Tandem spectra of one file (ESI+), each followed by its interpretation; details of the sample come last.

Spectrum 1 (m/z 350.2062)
102.092   9 <C5H12NO+> / 115.042   4 / 123.119   12 / 143.091   5 / 145.051   21 / 159.065   17 <C7H11O4+> / 162.075   6 / 192.069   6 / 202.107   100 <C9H16NO4+> / 203.111   7 / 216.123   52 <C10H18NO4+> / 242.134   4 / 245.151   8 <C11H21N2O4+> / 324.210   6 / 341.242   6
Annotation: Tentative composition C18H28N3O4+. A better scan would help confirm this. Elutes at 3.1 min.

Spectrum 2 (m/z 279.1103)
137.063   7 / 143.087   10 / 147.044   7 <C9H7O2+> / 154.063   7 <C9H9NNa+> / 159.080   8 / 161.118   7 / 163.068   7 / 165.015   11 / 165.066   7 <C8H9N2O2+> / 171.116   8 / 175.042   8 / 177.071   14 <C14H9+> / 178.043   7 / 178.064   7 / 179.081   7 <C9H11N2O2+> / 191.079   10 <C8H12N2NaO2+ loss of C7H4> / 206.050   7 / 207.089   8 <C12H12N2Na+ loss of C3H4O2> / 221.128   8 / 224.145   8 / 231.076   7 / 233.133   15 / 234.129   8 / 236.055   100 <C12H9N2NaO2+•> / 237.055   21 / 250.029   7 / 258.138   7 / 279.110   83 <C15H16N2NaO2+ precursor>
Annotation: C15H16N2NaO2+; most likely C15H16N2O2 as [M+Na]+. No structure assigned. Another ion of the same compound would help confirm this. Elutes at 3.1 min.

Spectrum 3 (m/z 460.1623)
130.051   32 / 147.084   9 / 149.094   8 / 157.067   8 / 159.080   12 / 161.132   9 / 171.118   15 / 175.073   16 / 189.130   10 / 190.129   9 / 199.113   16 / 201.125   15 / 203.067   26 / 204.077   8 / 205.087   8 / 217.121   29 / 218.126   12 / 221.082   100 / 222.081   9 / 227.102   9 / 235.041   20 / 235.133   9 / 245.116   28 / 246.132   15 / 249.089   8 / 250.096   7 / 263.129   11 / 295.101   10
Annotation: Small ions: 171.118 C13H15+, 161.132 C12H17+. Elutes at 3.0 min.

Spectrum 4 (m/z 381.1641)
178.050   8 <C9H8NO3+> / 204.065   21 <C11H10NO3+> / 222.076   100 <C11H12NO4+> / 223.079   12 / 232.061   6 <C12H10NO4+>
Annotation: C18H25N2O7+; most likely C18H24N2O7 as [M+H]+. No structure assigned. Likely class: Carboxylic acids and derivatives. Elutes at 3.2 min.

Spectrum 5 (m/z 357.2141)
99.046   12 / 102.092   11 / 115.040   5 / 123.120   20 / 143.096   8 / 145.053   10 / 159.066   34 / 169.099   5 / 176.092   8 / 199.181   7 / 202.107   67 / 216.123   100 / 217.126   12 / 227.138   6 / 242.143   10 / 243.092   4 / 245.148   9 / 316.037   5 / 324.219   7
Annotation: Likely magnesium adduct ion: MgC17H34N2O2Cl+. Elutes at 3.3 min.

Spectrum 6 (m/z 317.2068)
98.095   13 / 132.041   4 / 144.104   17 / 158.118   100 <C8H16NO2+> / 159.118   27 / 160.127   6 / 169.073   5 / 214.104   5 / 217.126   6 / 220.109   6 / 223.156   5 / 227.055   5 / 233.136   4 / 244.106   4 / 259.063   5 / 260.062   4 / 301.087   6 / 309.143   6
Annotation: C15H29N2O5+; most likely C15H28N2O5 as [M+H]+. No structure assigned. Likely class: Carboxylic acids and derivatives. A better scan would help confirm this. Elutes at 3.1 min.

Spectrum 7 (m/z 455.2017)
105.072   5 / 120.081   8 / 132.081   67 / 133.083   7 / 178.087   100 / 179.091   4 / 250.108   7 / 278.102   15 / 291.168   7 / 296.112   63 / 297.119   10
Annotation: Small ions: 132.081 C9H10N+, 120.081 C8H10N+. Elutes at 3.1 min.

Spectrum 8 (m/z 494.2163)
105.073   8 <C5H13S+> / 107.085   9 <C8H11+> / 109.103   8 / 116.018   26 / 116.069   7 / 117.017   6 / 133.102   48 <C10H13+> / 142.039   6 / 144.012   26 <C5H6NO2S+> / 144.101   53 <C7H14NO2+> / 151.112   25 <C10H15O+> / 152.111   5 / 162.022   100 <C5H8NO3S+> / 163.025   8 / 169.122   21 <C10H17O2+> / 199.075   9 / 209.105   7 / 213.123   79 <C10H17N2O3+> / 227.112   17 <C8H19O7+> / 242.127   7 / 244.133   7 <C15H18NO2+> / 245.118   42 <C15H17O3+> / 246.126   14 <C15H18O3+•> / 247.129   5 / 262.133   6 <C17H16N3+> / 279.182   6 / 348.146   7 / 419.182   20
Annotation: C20H36N3O9S+; most likely C20H35N3O9S as [M+H]+. No structure assigned. Elutes at 2.9 min.

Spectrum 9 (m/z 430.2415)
102.094   5 / 115.038   8 / 123.116   14 / 159.064   27 / 216.124   100 <C10H18NO4+> / 217.127   9 / 268.097   23 / 269.098   7 / 302.103   5
Annotation: Tentative composition C21H36NO8+. A better scan would help confirm this. Elutes at 3.2 min.

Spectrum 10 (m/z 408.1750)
110.998   4 / 122.104   4 / 153.071   4 / 159.116   5 <C12H15+> / 164.036   27 / 165.036   10 / 166.049   23 / 167.051   5 / 173.101   4 / 178.050   49 <C9H8NO3+> / 180.035   5 / 188.071   5 <C11H10NO2+> / 192.032   5 / 192.064   8 / 193.067   6 / 204.061   27 <C6H10N3O5+> / 222.036   15 <C5H8N3O7+> / 232.095   10 / 234.112   100 <C13H16NO3+> / 235.113   13 / 247.075   4 <C17H11O2+> / 249.155   5 / 250.070   10 <C12H12NO5+> / 260.052   9 <C8H10N3O7+> / 276.180   5 / 278.100   21 <C9H16N3O7+> / 302.194   5 / 308.196   4 <C16H26N3O3+ loss of C3O4>
Annotation: C19H26N3O7+; most likely C19H25N3O7 as [M+H]+. No structure assigned. Likely class: Carboxylic acids and derivatives. A better scan would help confirm this. Elutes at 3.2 min.

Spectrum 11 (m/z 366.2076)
95.053   7 / 129.074   7 / 135.070   9 / 144.102   31 <C7H14NO2+> / 148.075   34 <C9H10NO+> / 166.062   23 / 171.159   7 / 178.055   14 / 179.054   7 / 179.103   7 / 182.150   8 / 192.072   7 / 207.163   7 / 208.060   8 / 208.097   100 <C11H14NO3+> / 209.100   13 / 213.120   15 / 220.106   9 / 233.138   14 / 261.136   20 <C15H19NO3+•> / 266.078   9 / 269.188   10 / 279.140   12 <C19H19O2+ loss of C4H9NO> / 283.173   10 / 287.208   7 / 301.185   8 / 305.208   7 / 309.153   37
Annotation: Tentative composition C23H28NO3+. A better scan would help confirm this. Elutes at 3.0 min.

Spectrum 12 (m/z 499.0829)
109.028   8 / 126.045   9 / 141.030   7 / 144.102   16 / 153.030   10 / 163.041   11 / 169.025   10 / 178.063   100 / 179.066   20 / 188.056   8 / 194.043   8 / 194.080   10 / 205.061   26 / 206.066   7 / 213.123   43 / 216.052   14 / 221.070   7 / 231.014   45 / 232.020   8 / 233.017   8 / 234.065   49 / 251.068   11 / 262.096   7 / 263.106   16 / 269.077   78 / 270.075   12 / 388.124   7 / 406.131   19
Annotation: Likely calcium adduct ion: CaC16H24N2O12Na+. Elutes at 3.0 min.

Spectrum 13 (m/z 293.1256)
236.055   100 <C12H9N2NaO2+•> / 237.059   13 / 293.126   56 <C16H18N2NaO2+ precursor>
Annotation: Likely Quinolactacin A, CCC(C)C1N=C(O)c2c1n(C)c1ccccc1c2=O (C16H18N2O2, [M+Na]+). Elutes at 3.4 min.
Structure candidates for C16H18N2O2 [M+Na]+, most likely first: Quinolactacin A, CCC(C)C1N=C(O)c2c1n(C)c1ccccc1c2=O 0.74; Quinolactacin E, CC(C)CC1NC(=O)c2c1n(C)c1ccccc1c2=O 0.04; not listed 0.22

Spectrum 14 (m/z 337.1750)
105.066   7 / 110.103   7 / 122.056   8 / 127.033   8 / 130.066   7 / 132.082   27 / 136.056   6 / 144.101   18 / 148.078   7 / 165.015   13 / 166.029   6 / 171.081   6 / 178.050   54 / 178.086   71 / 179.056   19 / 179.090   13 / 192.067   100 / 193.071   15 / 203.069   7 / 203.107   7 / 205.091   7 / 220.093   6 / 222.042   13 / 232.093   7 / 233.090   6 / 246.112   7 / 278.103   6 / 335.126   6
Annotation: Composition C17H25N2O5+; not identified further. A better scan would help confirm this. Elutes at 2.9 min.

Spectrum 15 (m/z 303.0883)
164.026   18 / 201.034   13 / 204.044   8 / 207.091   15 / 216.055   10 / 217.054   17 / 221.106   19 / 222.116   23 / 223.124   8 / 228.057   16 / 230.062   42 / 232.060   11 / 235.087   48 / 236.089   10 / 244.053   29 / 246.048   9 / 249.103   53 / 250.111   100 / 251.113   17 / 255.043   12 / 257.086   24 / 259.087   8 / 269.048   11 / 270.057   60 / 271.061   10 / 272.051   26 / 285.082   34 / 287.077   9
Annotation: Losses from the precursor: C2H5NO2 to 228.057. Formula candidates: C16H16ClN2O2+ (score 0.86, explains 75%). The first would be C16H15ClN2O2 as [M+H]+. Assuming C16H16ClN2O2+: fragment formulas: 269.048 C15H10ClN2O+, 257.086 C15H14ClN2+, 249.103 C16H13N2O+, 244.053 C14H11ClNO+, 228.057 C14H11ClN+, 223.124 C15H15N2+, 217.054 C12H10ClN2+, 207.091 C14H11N2+, 164.026 C9H7ClN+. Elutes at 3.3 min.

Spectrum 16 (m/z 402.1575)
104.109   16 / 105.072   15 / 119.087   17 / 131.086   22 <C10H11+> / 143.085   27 <C11H11+> / 147.082   24 / 159.080   15 <C11H11O+> / 171.120   32 <C10H19S+> / 199.113   31 <C14H15O+> / 201.131   20 <C11H21OS+> / 201.159   35 / 203.068   34 / 208.061   100 <C10H10NO4+> / 209.064   18 / 217.123   42 <C14H17O2+> / 218.046   20 <C11H8NO4+> / 219.050   16 <C8H11O7+> / 221.084   38 <C9H17O4S+> / 227.105   24 / 245.123   29 <C15H19NS+•> / 247.134   19 <C15H19O3+> / 260.073   19 / 302.120   24 <C17H20NO2S+> / 306.077   20 <C12H18O7S+•> / 320.128   32 / 338.142   33 <C17H24NO4S+ loss of CH2O2 + H2O> / 366.130   27 / 384.149   47 <C18H26NO6S+ loss of H2O>
Annotation: Tentative composition C18H28NO7S+. Elutes at 3.0 min.

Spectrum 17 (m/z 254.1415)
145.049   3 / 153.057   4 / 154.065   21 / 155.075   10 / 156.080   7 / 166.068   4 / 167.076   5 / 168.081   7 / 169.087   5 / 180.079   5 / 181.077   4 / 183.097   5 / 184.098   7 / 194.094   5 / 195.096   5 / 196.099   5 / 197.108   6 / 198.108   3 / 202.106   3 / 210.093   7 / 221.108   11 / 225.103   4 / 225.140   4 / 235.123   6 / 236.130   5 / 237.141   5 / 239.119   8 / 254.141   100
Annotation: Not annotated. Elutes at 3.3 min.

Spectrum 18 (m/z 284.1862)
123.117   22 <C9H15+> / 140.143   7 <C9H18N+> / 145.051   20 / 159.117   5 <C12H15+> / 162.076   6 <C6H12NO4+> / 173.008   5 / 183.127   4 / 202.108   100 <C9H16NO4+ loss of C6H10> / 203.109   7 / 229.115   5 / 233.066   4 / 237.132   5 / 245.049   5
Annotation: Tentative composition C15H26NO4+. A better scan would help confirm this. Elutes at 3.0 min.

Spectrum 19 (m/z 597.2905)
199.112   7 <C14H15O+> / 203.070   16 <C12H11O3+> / 217.123   12 <C14H17O2+> / 221.081   100 <C12H13O4+> / 222.084   12 / 235.132   14 / 245.117   31 <C15H17O3+> / 263.127   24 <C15H19O4+> / 281.138   23 <C15H21O5+> / 299.147   20 / 300.149   4 / 321.128   6 <C24H17O+>
Annotation: Tentative composition C30H45O12+. Elutes at 3.2 min.
Structure candidates for C15H22O6 [2M+H]+, most likely first: Hydroheptilidic-acid, CC(C)C1CCC2(O)COC(=O)C2C1C=C(CO)C(=O)O 0.30; CC(C)C1CCC(O)(CO)C2C(=O)OCC(C(=O)O)=CC12 0.07; C=C(C(=O)O)C(O)C1C(C(C)C)CCC2(O)COC(=O)C12 0.03; not listed 0.60

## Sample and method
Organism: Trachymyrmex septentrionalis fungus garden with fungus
Acquired on: maXis
Extract: dichloromethane-methanol 2:1
Material: fungus garden
Method: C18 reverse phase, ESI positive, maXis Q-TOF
Strain: JKS1884
Project: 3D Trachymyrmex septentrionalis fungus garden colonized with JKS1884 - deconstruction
